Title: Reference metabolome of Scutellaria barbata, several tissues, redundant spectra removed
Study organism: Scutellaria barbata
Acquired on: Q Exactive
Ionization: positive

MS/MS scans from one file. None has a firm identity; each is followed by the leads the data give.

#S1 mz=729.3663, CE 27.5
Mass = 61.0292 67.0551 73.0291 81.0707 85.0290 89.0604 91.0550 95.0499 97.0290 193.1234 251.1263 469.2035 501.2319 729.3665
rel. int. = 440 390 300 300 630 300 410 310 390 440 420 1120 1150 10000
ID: Fragments with one fitting formula: 97.0290 C5H5O2+, 85.0290 C4H5O2+.

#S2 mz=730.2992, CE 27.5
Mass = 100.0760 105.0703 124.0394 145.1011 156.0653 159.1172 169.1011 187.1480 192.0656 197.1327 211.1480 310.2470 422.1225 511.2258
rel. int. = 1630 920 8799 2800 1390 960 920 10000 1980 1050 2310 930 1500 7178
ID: Fragments with one fitting formula: 169.1011 C13H13+, 159.1172 C12H15+, 156.0653 C7H10NO3+, 145.1011 C11H13+, 124.0394 C6H6NO2+, 105.0703 C8H9+, 100.0760 C5H10NO+.

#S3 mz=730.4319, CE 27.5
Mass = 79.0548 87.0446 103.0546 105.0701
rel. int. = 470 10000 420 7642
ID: Fragments with one fitting formula: 105.0701 C8H9+, 87.0446 C4H7O2+.

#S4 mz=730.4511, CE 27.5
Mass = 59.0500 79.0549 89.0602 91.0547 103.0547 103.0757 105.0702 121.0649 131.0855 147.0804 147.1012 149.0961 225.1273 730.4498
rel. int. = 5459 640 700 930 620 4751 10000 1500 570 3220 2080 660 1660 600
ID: Fragments with one fitting formula: 149.0961 C10H13O+, 131.0855 C10H11+, 121.0649 C8H9O+, 105.0702 C8H9+, 103.0757 C5H11O2+, 103.0547 C8H7+, 91.0547 C7H7+, 89.0602 C4H9O2+, 79.0549 C6H7+.

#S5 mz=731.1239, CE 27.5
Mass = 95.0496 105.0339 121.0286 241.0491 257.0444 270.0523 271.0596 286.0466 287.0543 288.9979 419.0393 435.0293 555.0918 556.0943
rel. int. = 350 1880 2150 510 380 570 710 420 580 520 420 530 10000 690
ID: Likely formula C36H26O17 ([M+H]+, ion C36H27O17+). Confidence 0.84.
Annotated peaks: 105.0339 C7H5O+ | 121.0286 C7H5O2+ | 241.0491 C14H9O4+ | 271.0596 C15H11O5+ | 555.0918 C30H19O11+ (loss of C6H8O6)

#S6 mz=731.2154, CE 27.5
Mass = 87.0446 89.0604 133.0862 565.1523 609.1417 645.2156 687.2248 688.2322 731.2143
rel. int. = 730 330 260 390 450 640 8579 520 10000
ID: Best ion formula, uncertain: C33H40NaO17+. Confidence 0.81.
Annotated peaks: 87.0446 C4H7O2+ | 565.1523 C24H30NaO14+ (loss of C9H10O3) | 609.1417 C25H30NaO16+ (loss of C8H10O) | 645.2156 C30H38NaO14+ (loss of C3H2O3) | 687.2248 C32H40NaO15+ (loss of CO2) | 731.2143 C33H40NaO17+ (precursor)

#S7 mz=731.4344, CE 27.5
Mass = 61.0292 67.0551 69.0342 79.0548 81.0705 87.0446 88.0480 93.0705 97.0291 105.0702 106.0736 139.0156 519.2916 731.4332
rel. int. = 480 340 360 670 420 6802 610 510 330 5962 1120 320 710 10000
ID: Fragments with one fitting formula: 105.0702 C8H9+, 93.0705 C7H9+, 87.0446 C4H7O2+, 81.0705 C6H9+, 79.0548 C6H7+.

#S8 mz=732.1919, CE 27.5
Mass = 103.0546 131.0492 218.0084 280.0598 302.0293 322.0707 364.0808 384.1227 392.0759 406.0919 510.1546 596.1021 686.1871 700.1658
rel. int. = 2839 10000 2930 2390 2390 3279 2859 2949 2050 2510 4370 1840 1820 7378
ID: Likely formula C37H33NO15 ([M+H]+, ion C37H34NO15+). Confidence 0.77.
Annotated peaks: 103.0546 C8H7+ | 131.0492 C9H7O+ | 280.0598 C16H10NO4+ | 302.0293 C14H8NO7+ | 322.0707 C18H12NO5+ | 364.0808 C20H14NO6+ | 384.1227 C24H18NO4+ | 392.0759 C21H14NO7+ | 406.0919 C22H16NO7+ | 510.1546 C30H24NO7+ | 596.1021 C28H22NO14+ (loss of C9H12O) | 686.1871 C36H32NO13+ (loss of CH2O2) | 700.1658 C36H30NO14+ (loss of CH4O)

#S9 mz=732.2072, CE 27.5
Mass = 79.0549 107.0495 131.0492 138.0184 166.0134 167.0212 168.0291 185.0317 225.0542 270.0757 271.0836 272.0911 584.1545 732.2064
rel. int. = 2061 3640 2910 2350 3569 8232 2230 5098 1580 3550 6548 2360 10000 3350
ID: Fragments with one fitting formula: 107.0495 C7H7O+, 79.0549 C6H7+. Tentative formulas, best first: C41H34NO12+ (score 0.28, explains 95%).

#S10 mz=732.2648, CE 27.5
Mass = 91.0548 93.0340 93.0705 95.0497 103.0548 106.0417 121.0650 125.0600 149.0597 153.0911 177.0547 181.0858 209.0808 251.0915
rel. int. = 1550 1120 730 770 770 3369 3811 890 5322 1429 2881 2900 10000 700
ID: Tentative formulas, best first: C39H42NO13+ (score 0.59, explains 95%). If right, neutral C39H41NO13, [M+H]+. Under C39H42NO13+: fragments: 251.0915 C13H15O5+, 209.0808 C11H13O4+, 181.0858 C10H13O3+, 177.0547 C10H9O3+, 153.0911 C9H13O2+, 149.0597 C9H9O2+, 125.0600 C7H9O2+, 121.0650 C8H9O+, 103.0548 C8H7+, 95.0497 C6H7O+, 93.0705 C7H9+, 93.0340 C6H5O+, 91.0548 C7H7+.

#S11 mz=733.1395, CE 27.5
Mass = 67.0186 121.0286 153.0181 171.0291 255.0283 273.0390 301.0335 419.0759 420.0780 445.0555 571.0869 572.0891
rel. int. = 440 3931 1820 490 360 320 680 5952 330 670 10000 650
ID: Likely formula C36H28O17 ([M+H]+, ion C36H29O17+). Class: Flavonoids. Confidence 0.87.
Possible structures for C36H28O17 [M+H]+ (probability): O=c1cc(-c2ccc(O)c(Oc3cc(O)c4c(=O)c(OC5OC(CO)C(O)C(O)C5O)c(-c5ccc(O)c(O)c5)oc4c3)c2)oc2cc(O)cc(O)c12 0.09 | O=c1cc(-c2ccc(O)c(O)c2-c2c(O)cc(O)c3c(=O)cc(-c4ccc(O)c(O)c4)oc23)oc2cc(OC3OC(CO)C(O)C(O)C3O)cc(O)c12 (in silico) 0.03 | none of these 0.88
Annotated peaks: 67.0186 C4H3O+ | 121.0286 C7H5O2+ | 153.0181 C7H5O4+ | 171.0291 C7H7O5+ | 419.0759 C23H15O8+ | 445.0555 C24H13O9+ | 571.0869 C30H19O12+ (loss of C6H10O5)

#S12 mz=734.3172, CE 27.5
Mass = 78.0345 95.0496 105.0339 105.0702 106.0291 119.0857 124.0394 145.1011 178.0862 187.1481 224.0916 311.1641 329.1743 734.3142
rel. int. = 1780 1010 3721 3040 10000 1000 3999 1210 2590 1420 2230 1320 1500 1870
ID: Best ion formula, uncertain: C40H48NO12+. Confidence 0.60.
Annotated peaks: 78.0345 C5H4N+ | 95.0496 C6H7O+ | 105.0339 C7H5O+ | 105.0702 C8H9+ | 106.0291 C6H4NO+ | 119.0857 C9H11+ | 124.0394 C6H6NO2+ | 145.1011 C11H13+ | 178.0862 C10H12NO2+ | 187.1481 C14H19+ | 224.0916 C11H14NO4+ | 311.1641 C20H23O3+ | 329.1743 C20H25O4+ | 734.3142 C40H48NO12+ (precursor)

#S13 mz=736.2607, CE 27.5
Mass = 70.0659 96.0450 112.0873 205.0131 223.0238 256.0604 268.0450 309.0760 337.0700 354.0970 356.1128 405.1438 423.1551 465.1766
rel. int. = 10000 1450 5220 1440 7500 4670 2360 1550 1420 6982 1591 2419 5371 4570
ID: Fragments with one fitting formula: 112.0873 C5H10N3+, 96.0450 C5H6NO+.

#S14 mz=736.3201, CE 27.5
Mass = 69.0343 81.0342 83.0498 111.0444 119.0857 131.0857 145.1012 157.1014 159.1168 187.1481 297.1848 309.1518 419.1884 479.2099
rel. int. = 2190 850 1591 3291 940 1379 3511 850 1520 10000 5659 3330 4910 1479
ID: Fragments with one fitting formula: 159.1168 C12H15+, 157.1014 C12H13+, 145.1012 C11H13+, 131.0857 C10H11+, 119.0857 C9H11+, 111.0444 C6H7O2+, 83.0498 C5H7O+, 81.0342 C5H5O+. Tentative formulas, best first: C40H47N3NaO9+ (score 0.08, explains 95%).

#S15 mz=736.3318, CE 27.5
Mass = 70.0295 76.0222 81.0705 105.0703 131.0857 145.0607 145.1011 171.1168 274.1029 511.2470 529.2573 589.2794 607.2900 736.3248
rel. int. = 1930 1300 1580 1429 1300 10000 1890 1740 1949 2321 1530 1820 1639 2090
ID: Neutral losses: C5H7NO3 to 607.2900. Fragments with one fitting formula: 171.1168 C13H15+, 145.1011 C11H13+, 145.0607 C5H9N2O3+, 131.0857 C10H11+, 105.0703 C8H9+, 81.0705 C6H9+.

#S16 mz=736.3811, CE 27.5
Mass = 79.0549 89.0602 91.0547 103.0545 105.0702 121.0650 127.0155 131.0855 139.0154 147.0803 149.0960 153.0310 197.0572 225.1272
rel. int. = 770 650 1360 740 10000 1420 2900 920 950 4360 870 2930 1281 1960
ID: Fragments with one fitting formula: 149.0960 C10H13O+, 131.0855 C10H11+, 121.0650 C8H9O+, 105.0702 C8H9+, 103.0545 C8H7+, 91.0547 C7H7+, 89.0602 C4H9O2+, 79.0549 C6H7+.

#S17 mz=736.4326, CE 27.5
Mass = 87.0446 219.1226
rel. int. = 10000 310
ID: Fragments with one fitting formula: 87.0446 C4H7O2+. Tentative formulas, best first: C32H66NO17+ (score 0.49, explains 100%).

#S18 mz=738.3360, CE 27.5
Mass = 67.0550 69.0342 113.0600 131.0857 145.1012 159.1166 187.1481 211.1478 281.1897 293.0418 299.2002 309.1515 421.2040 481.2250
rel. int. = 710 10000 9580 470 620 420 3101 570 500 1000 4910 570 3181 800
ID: Fragments with one fitting formula: 145.1012 C11H13+, 113.0600 C6H9O2+.

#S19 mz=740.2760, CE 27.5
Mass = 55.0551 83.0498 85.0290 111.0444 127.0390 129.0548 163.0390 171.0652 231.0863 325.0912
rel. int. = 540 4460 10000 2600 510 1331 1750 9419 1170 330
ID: Likely formula C34H42O17 ([M+NH4]+, ion C34H46NO17+). Confidence 0.81.
Annotated peaks: 55.0551 C4H7+ | 83.0498 C5H7O+ | 85.0290 C4H5O2+ | 111.0444 C6H7O2+ | 127.0390 C6H7O3+ | 129.0548 C6H9O3+ | 163.0390 C9H7O3+ | 171.0652 C8H11O4+ | 231.0863 C10H15O6+

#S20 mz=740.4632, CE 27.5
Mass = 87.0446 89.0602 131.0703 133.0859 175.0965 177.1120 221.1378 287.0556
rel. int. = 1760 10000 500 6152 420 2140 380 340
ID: [M+NH4]+ of C32H66O17, probably HO-PEG16-OH, OCCOCCOCCOCCOCCOCCOCCOCCOCCOCCOCCOCCOCCOCCOCCOCCO. Class: Organooxygen compounds. Confidence 0.83.
Possible structures for C32H66O17 [M+NH4]+ (probability): HO-PEG16-OH, OCCOCCOCCOCCOCCOCCOCCOCCOCCOCCOCCOCCOCCOCCOCCOCCO 0.83 | none of these 0.17
Annotated peaks: 87.0446 C4H7O2+ | 89.0602 C4H9O2+ (piece *CCOCCO) | 131.0703 C6H11O3+ | 133.0859 C6H13O3+ (piece *CCOCCOCCO) | 175.0965 C8H15O4+ | 177.1120 C8H17O4+ (piece *CCOCCOCCOCCO)

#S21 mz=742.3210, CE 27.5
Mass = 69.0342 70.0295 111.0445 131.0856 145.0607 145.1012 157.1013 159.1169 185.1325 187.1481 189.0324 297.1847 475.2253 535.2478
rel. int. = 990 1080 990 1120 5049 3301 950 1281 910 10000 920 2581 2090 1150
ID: Fragments with one fitting formula: 159.1169 C12H15+, 157.1013 C12H13+, 145.1012 C11H13+, 145.0607 C5H9N2O3+, 131.0856 C10H11+, 111.0445 C6H7O2+.

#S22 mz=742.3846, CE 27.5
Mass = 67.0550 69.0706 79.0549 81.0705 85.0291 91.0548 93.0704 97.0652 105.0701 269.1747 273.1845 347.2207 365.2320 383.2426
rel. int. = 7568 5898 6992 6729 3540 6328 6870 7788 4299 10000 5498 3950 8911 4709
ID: Fragments with one fitting formula: 105.0701 C8H9+, 97.0652 C6H9O+, 93.0704 C7H9+, 91.0548 C7H7+, 85.0291 C4H5O2+, 81.0705 C6H9+, 79.0549 C6H7+. Possible markers: 91.0548 (benzyl or tropylium). Tentative formulas, best first: C33H60NO17+ (score 0.48, explains 84%).

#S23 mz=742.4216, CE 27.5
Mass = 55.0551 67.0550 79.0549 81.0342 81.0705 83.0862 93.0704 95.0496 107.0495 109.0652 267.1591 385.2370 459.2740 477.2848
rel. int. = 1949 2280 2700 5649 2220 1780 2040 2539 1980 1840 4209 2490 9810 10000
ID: Fragments with one fitting formula: 109.0652 C7H9O+, 107.0495 C7H7O+, 95.0496 C6H7O+, 93.0704 C7H9+, 83.0862 C6H11+, 81.0705 C6H9+, 81.0342 C5H5O+.

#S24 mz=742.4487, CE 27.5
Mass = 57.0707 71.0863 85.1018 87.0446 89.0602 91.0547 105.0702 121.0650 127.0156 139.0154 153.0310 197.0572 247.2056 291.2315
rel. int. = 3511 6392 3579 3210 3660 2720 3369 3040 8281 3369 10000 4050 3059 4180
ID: Fragments with one fitting formula: 121.0650 C8H9O+, 105.0702 C8H9+, 91.0547 C7H7+, 89.0602 C4H9O2+, 87.0446 C4H7O2+, 85.1018 C6H13+. Possible markers: 91.0547 (benzyl or tropylium), 89.0602 (polyethylene glycol unit).

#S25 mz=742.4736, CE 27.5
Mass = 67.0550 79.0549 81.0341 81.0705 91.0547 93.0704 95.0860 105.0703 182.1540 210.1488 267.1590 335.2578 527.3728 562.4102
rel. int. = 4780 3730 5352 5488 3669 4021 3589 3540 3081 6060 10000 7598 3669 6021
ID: Best ion formula, uncertain: C39H68NO12+. Confidence 0.76.
Annotated peaks: 67.0550 C5H7+ | 79.0549 C6H7+ | 81.0341 C5H5O+ | 81.0705 C6H9+ | 91.0547 C7H7+ | 93.0704 C7H9+ | 95.0860 C7H11+ | 105.0703 C8H9+ | 182.1540 C11H20NO+ | 210.1488 C12H20NO2+ | 267.1590 C15H23O4+ | 335.2578 C21H35O3+ | 562.4102 C33H56NO6+ (loss of C6H12O6)

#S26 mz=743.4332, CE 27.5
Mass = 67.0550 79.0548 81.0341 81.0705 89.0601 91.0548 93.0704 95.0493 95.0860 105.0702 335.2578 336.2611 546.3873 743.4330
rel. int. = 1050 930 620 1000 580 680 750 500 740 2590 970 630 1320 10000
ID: Fragments with one fitting formula: 105.0702 C8H9+, 95.0860 C7H11+, 95.0493 C6H7O+, 93.0704 C7H9+, 91.0548 C7H7+, 89.0601 C4H9O2+, 81.0705 C6H9+, 81.0341 C5H5O+, 79.0548 C6H7+. Possible markers: 91.0548 (benzyl or tropylium), 89.0601 (polyethylene glycol unit).

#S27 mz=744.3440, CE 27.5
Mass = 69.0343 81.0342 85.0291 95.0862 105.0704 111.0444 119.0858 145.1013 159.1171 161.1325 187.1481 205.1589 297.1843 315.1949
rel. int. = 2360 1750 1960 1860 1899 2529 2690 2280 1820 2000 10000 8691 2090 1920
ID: Likely formula C35H50O16 ([M+NH4]+, ion C35H54NO16+). Confidence 0.71.
Annotated peaks: 69.0343 C4H5O+ | 81.0342 C5H5O+ | 85.0291 C4H5O2+ | 95.0862 C7H11+ | 105.0704 C8H9+ | 111.0444 C6H7O2+ | 119.0858 C9H11+ | 145.1013 C11H13+ | 159.1171 C12H15+ | 161.1325 C12H17+ | 187.1481 C14H19+ | 205.1589 C14H21O+ | 297.1843 C20H25O2+ | 315.1949 C20H27O3+

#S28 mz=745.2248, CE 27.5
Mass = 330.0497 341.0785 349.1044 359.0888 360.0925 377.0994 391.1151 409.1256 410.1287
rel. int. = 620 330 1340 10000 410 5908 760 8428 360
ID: Tentative formulas, best first: C41H38NaO12+ (score 0.45, explains 100%).

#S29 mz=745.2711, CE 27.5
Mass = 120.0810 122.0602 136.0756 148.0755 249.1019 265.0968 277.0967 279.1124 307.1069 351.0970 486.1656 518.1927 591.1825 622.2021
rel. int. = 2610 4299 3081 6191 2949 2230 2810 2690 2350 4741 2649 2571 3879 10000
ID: Fragments with one fitting formula: 148.0755 C9H10NO+, 136.0756 C8H10NO+, 122.0602 C7H8NO+, 120.0810 C8H10N+. Possible markers: 136.0756 (tyrosine immonium), 120.0810 (phenylalanine immonium).
